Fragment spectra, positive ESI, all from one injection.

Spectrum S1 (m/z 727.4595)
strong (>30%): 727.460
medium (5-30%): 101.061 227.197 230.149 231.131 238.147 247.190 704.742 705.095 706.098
No formula scored well. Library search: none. RT 20.6 min.

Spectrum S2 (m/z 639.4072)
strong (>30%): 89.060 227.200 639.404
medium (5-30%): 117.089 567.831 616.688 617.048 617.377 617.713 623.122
Small ions: 89.060 C4H9O2+. No formula scored well. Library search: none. RT 20.7 min.

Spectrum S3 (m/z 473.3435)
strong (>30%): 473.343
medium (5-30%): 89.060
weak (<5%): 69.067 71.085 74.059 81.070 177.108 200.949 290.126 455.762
Tentative composition C24H50NaO7+. Another ion of the same compound would help confirm this. RT 20.8 min.

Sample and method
Organism: Homo sapiens
Acquired on: 6540 Q-TOF LC/MS
Material: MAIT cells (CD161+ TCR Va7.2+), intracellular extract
Time: 16 h
Treatment: unstimulated control
Project: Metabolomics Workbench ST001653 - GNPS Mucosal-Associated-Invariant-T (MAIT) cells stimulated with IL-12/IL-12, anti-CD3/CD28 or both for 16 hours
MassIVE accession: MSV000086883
